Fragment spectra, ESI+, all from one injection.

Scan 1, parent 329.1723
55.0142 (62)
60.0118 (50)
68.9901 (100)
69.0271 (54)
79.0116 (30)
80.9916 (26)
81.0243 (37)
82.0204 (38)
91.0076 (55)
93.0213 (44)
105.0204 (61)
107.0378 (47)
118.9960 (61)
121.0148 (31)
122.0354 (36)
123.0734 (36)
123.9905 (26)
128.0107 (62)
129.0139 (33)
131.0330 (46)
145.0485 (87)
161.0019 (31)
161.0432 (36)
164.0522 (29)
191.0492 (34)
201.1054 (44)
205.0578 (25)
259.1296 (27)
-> No formula scored well. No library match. Eluted at 2.9 min.

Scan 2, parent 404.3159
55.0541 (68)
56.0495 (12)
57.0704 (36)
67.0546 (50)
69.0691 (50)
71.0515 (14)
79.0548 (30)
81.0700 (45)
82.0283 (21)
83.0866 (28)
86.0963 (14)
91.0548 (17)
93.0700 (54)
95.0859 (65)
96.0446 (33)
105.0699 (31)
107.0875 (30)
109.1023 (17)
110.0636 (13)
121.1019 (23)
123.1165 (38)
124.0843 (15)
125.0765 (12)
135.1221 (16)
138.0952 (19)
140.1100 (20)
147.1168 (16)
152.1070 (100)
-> Ion C25H42NO3+, likely [M+H]+ of C25H41NO3; structure open. Eluted at 2.9 min.
Annotated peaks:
- 152.1070: C9H14NO+
- 147.1168: C11H15+
- 123.1165: C9H15+
- 121.1019: C9H13+
- 109.1023: C8H13+
- 105.0699: C8H9+
- 96.0446: C5H6NO+
- 95.0859: C7H11+
- 93.0700: C7H9+
- 91.0548: C7H7+
- 86.0963: C5H12N+
- 83.0866: C6H11+
- 82.0283: C4H4NO+
- 81.0700: C6H9+
- 79.0548: C6H7+
- 69.0691: C5H9+
- 67.0546: C5H7+
- 57.0704: C4H9+
- 56.0495: C3H6N+
- 55.0541: C4H7+

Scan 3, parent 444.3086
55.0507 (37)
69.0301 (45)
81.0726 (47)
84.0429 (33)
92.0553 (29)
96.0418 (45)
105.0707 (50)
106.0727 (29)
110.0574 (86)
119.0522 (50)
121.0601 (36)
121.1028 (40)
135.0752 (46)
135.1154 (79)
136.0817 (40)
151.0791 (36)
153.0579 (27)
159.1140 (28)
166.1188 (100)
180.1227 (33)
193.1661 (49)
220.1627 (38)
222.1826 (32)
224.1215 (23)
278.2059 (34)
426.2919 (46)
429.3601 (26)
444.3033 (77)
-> Low-mass fragments fit 105.0707 C8H9+. No formula scored well. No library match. Eluted at 3.0 min.

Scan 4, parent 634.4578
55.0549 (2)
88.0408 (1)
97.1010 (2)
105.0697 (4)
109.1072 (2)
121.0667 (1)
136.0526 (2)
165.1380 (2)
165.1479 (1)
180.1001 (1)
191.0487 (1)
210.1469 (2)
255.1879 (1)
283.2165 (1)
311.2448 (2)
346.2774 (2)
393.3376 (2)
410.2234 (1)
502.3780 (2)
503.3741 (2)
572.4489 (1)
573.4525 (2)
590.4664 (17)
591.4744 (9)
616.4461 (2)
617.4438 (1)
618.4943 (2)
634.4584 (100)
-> Neutral losses: H2O to 616.4461, CO2 to 590.4664. Low-mass fragments fit 105.0697 C8H9+, 97.1010 C7H13+, 55.0549 C4H7+. No formula scored well. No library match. Eluted at 3.0 min.

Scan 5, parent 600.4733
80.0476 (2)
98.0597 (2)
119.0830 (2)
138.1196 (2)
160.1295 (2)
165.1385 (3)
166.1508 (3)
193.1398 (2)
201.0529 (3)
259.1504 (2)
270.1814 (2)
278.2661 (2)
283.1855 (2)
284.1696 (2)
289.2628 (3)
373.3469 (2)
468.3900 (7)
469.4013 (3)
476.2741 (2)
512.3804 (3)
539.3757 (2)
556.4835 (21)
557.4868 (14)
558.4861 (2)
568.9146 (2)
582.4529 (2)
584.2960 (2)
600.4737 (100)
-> Neutral losses: CO2 to 556.4835. Low-mass fragments fit 165.1385 C10H17N2+. No formula scored well. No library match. Eluted at 3.0 min.

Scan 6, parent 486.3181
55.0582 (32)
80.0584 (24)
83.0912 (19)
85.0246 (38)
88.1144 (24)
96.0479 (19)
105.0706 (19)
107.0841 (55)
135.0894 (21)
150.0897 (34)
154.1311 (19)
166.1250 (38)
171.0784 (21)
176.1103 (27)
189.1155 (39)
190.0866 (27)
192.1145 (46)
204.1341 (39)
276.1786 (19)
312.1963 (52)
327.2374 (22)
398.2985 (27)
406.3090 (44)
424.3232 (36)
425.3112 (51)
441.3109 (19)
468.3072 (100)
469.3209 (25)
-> Neutral losses: H2O to 468.3072. Low-mass fragments fit 105.0706 C8H9+. No formula scored well. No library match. Eluted at 3.0 min.

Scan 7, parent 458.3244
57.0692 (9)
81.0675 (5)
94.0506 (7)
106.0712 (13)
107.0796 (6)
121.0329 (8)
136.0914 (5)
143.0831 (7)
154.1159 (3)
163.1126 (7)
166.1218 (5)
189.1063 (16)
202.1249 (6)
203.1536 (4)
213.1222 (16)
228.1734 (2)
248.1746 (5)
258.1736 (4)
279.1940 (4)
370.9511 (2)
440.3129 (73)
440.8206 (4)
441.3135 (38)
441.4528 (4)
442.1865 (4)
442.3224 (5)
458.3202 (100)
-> Neutral losses: H2O to 440.3129. Low-mass fragments fit 57.0692 C4H9+. No formula scored well. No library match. Eluted at 3.1 min.

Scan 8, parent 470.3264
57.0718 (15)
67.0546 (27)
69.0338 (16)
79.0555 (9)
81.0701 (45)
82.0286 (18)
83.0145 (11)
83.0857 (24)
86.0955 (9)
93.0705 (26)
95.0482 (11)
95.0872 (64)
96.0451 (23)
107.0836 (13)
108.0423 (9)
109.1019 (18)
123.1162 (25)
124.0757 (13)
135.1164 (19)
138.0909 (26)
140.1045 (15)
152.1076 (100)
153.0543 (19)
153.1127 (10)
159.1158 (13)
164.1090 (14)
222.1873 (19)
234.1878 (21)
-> Low-mass fragments fit 109.1019 C8H13+, 93.0705 C7H9+, 86.0955 C5H12N+, 83.0857 C6H11+, 82.0286 C4H4NO+, 81.0701 C6H9+, 79.0555 C6H7+, 67.0546 C5H7+. No formula scored well. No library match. Eluted at 3.2 min.

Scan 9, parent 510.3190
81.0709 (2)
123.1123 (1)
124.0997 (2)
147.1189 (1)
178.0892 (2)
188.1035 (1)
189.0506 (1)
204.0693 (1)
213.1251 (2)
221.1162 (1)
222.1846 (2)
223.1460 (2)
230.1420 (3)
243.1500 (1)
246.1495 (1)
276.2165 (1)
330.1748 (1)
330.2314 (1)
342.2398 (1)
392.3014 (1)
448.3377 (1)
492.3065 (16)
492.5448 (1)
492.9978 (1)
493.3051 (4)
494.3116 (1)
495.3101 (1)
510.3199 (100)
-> Neutral losses: H2O to 492.3065. Low-mass fragments fit 81.0709 C6H9+. No formula scored well. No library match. Eluted at 3.2 min.

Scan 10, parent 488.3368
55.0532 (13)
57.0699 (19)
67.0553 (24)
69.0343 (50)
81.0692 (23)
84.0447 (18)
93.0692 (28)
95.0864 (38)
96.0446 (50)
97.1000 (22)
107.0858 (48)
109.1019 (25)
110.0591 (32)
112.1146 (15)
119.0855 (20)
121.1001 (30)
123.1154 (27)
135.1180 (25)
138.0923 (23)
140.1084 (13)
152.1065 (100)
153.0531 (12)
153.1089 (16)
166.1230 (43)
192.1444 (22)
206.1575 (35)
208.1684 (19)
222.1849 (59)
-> Candidate ion formulas, none certain: C29H46NO5+ (91% of fragment height); C26H50NO5S+ (96% of fragment height). Under C29H46NO5+: main product ions: 222.1849 C14H24NO+, 208.1684 C13H22NO+, 166.1230 C10H16NO+, 153.0531 C8H9O3+, 152.1065 C9H14NO+, 138.0923 C8H12NO+, 135.1180 C10H15+, 123.1154 C9H15+, 121.1001 C9H13+, 119.0855 C9H11+, 110.0591 C6H8NO+, 109.1019 C8H13+, 107.0858 C8H11+, 97.1000 C7H13+, 96.0446 C5H6NO+, 95.0864 C7H11+, 93.0692 C7H9+, 84.0447 C4H6NO+, 81.0692 C6H9+, 69.0343 C4H5O+, 67.0553 C5H7+, 57.0699 C4H9+, 55.0532 C4H7+. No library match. Eluted at 3.2 min.

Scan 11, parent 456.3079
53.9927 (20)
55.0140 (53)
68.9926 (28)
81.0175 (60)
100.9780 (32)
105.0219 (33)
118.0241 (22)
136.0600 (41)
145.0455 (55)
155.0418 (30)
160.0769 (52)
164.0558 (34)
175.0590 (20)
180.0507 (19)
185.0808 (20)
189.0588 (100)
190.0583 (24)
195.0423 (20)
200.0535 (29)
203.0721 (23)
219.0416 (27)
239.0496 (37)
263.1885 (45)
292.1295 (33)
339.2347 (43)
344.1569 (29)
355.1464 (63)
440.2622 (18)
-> Best ion formula, uncertain: C21H47NO7P+. Another ion of the same compound would help confirm this. Eluted at 3.3 min.

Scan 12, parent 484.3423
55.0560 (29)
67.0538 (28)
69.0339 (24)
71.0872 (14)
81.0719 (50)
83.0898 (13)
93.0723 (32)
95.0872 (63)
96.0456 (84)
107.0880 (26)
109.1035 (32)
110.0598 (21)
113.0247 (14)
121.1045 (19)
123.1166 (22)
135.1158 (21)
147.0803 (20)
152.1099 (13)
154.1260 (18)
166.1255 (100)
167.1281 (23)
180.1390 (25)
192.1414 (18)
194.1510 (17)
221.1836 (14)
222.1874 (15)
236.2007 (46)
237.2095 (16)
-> Best ion formula, uncertain: C30H46NO4+. Another ion of the same compound would help confirm this. Much of the strong signal is not assigned to this ion. Eluted at 3.4 min.

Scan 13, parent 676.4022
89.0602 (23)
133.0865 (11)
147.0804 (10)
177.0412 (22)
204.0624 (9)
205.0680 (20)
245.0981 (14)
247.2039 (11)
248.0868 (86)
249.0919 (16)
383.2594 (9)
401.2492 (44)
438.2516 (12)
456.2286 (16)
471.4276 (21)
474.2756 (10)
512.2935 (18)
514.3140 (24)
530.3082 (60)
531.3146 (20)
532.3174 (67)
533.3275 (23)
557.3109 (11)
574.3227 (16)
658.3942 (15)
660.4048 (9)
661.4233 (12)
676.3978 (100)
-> Neutral losses: H2O to 658.3942. Low-mass fragments fit 89.0602 C4H9O2+. No formula scored well. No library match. Eluted at 3.4 min.

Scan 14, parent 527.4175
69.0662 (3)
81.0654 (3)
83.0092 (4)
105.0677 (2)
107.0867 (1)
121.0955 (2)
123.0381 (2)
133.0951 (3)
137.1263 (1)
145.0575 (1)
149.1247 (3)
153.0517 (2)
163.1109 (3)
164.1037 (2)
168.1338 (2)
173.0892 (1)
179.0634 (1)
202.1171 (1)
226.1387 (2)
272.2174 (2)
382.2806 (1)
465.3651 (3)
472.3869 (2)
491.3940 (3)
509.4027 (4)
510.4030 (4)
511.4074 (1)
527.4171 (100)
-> Low-mass fragments fit 121.0955 C4H13N2O2+, 107.0867 C8H11+. No formula scored well. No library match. Eluted at 3.5 min.

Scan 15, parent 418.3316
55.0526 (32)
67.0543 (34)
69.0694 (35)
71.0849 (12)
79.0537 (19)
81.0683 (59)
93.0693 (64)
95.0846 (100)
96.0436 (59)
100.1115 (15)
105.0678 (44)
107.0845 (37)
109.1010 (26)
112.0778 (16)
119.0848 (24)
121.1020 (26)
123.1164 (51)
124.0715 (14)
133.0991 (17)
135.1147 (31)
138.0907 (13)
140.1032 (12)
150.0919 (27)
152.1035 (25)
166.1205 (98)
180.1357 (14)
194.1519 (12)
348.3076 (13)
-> Best ion formula, uncertain: C26H44NO3+. Eluted at 3.5 min.
Annotated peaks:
- 194.1519: C12H20NO+
- 150.0919: C9H12NO+
- 138.0907: C8H12NO+
- 123.1164: C9H15+
- 121.1020: C9H13+
- 119.0848: C9H11+
- 109.1010: C8H13+
- 107.0845: C8H11+
- 100.1115: C6H14N+
- 96.0436: C5H6NO+
- 95.0846: C7H11+
- 93.0693: C7H9+
- 81.0683: C6H9+
- 79.0537: C6H7+
- 71.0849: C5H11+
- 69.0694: C5H9+
- 67.0543: C5H7+

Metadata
Organism listed for the study: Marine sponges, algae and tunicates
Study design: The study prioritised one sponge extract containing a new alkaloid family.
Material: marine sponge n-BuOH extract
Extract: n-BuOH partition of EtOH extract
Method: UPLC-QTOF MS/MS, Agilent 6545
Title: Marine Specimens Lab
